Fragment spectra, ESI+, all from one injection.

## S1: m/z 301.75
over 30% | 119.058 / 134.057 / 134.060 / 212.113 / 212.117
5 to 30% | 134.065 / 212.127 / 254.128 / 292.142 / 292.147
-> No confident formula. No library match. RT 875 s.

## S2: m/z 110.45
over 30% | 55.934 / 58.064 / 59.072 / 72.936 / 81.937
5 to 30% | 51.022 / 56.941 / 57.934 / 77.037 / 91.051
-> No confident formula. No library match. RT 875 s.

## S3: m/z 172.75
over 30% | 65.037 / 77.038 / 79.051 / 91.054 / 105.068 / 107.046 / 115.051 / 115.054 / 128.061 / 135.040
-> No confident formula. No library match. RT 875 s.

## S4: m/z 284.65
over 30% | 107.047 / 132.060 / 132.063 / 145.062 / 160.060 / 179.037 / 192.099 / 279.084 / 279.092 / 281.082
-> No confident formula. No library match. RT 875 s.

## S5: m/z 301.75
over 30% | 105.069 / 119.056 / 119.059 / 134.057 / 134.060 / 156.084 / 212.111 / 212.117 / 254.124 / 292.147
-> No confident formula. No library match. RT 875 s.

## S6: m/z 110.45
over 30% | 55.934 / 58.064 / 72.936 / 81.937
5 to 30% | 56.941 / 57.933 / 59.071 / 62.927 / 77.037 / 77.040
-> No confident formula. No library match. RT 876 s.

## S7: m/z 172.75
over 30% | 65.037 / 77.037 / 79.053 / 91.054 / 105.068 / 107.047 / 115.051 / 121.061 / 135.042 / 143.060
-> No confident formula. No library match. RT 876 s.

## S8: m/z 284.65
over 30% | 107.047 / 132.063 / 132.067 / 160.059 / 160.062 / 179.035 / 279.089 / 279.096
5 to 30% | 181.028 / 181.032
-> No confident formula. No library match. RT 876 s.

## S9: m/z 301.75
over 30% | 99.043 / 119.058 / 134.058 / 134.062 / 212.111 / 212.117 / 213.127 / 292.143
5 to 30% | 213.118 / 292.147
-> No confident formula. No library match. RT 876 s.

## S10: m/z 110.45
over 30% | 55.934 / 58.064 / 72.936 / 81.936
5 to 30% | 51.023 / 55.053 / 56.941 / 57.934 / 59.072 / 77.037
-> No confident formula. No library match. RT 876 s.

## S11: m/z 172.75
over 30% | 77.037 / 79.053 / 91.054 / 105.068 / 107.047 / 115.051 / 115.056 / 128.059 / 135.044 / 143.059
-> No confident formula. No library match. RT 876 s.

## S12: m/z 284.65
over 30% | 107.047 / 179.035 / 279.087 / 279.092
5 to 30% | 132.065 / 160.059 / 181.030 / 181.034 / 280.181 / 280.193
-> No confident formula. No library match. RT 877 s.

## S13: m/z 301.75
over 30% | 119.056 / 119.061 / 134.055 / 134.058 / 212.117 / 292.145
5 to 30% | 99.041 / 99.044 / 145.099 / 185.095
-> Low-mass fragments fit 99.044 C5H7O2+. No confident formula. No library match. RT 877 s.

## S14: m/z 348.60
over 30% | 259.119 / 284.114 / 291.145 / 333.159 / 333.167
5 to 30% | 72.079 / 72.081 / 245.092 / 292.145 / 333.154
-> Low-mass fragments fit 72.081 C4H10N+. No confident formula. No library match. RT 877 s.

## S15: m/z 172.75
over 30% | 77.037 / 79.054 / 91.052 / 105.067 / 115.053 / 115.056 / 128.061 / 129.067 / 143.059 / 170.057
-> No confident formula. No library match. RT 877 s.

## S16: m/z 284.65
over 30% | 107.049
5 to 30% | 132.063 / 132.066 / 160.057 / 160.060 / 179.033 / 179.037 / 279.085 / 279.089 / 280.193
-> No confident formula. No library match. RT 877 s.

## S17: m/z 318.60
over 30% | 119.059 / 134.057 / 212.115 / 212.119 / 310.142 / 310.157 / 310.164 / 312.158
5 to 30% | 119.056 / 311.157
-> No confident formula. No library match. RT 877 s.

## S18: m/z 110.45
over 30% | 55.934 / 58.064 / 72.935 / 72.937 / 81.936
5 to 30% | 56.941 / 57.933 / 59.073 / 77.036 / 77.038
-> No confident formula. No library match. RT 878 s.

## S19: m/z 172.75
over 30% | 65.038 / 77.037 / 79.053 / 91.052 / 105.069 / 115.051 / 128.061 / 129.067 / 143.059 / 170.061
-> No confident formula. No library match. RT 878 s.

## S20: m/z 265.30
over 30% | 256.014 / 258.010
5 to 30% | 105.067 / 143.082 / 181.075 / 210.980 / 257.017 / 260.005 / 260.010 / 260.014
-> No confident formula. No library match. RT 878 s.

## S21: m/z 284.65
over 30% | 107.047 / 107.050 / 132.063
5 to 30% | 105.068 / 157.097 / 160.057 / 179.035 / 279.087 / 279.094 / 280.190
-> No confident formula. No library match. RT 878 s.

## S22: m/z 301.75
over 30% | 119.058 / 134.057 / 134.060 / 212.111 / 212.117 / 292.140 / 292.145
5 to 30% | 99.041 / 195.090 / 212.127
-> No confident formula. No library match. RT 878 s.

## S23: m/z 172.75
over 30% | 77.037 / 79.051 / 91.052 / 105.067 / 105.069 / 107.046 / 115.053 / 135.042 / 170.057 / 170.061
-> No confident formula. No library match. RT 878 s.

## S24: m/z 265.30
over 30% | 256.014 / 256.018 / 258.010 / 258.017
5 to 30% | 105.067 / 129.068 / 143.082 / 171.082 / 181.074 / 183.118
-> No confident formula. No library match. RT 879 s.

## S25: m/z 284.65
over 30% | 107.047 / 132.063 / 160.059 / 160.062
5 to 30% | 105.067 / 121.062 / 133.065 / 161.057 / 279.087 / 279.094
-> No confident formula. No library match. RT 879 s.

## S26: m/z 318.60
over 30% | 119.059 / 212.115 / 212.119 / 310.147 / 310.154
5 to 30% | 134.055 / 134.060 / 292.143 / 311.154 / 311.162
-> No confident formula. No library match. RT 879 s.

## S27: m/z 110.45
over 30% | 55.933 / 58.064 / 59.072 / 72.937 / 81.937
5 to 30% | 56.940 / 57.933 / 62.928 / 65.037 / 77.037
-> No confident formula. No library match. RT 879 s.

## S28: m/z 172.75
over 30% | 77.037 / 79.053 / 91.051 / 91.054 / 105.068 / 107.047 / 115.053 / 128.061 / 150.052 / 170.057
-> No confident formula. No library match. RT 879 s.

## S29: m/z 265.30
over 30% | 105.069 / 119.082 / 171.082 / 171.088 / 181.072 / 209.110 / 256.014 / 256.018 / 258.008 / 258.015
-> No confident formula. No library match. RT 879 s.

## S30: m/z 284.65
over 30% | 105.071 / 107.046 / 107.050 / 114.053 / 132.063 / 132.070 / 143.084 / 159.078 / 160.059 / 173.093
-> No confident formula. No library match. RT 879 s.

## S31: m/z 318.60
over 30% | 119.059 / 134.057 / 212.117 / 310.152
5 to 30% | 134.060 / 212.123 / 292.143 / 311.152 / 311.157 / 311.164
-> No confident formula. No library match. RT 879 s.

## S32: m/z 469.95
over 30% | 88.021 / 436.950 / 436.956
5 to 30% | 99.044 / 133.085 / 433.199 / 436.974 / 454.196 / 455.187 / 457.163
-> Low-mass fragments fit 99.044 C5H7O2+. No confident formula. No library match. RT 880 s.

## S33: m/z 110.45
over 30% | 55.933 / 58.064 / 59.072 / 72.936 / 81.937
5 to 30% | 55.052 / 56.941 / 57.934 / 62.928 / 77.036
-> No confident formula. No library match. RT 880 s.

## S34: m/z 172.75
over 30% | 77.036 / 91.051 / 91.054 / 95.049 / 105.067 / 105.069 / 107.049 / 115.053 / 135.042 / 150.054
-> No confident formula. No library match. RT 880 s.

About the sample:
Species named by the depositors: Water
Study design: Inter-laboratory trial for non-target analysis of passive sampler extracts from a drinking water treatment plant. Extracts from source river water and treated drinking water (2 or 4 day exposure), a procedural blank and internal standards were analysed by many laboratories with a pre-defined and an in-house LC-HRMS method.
Material: river water passive sampler extract
Method: in-house method, reversed-phase LC-HRMS
Repository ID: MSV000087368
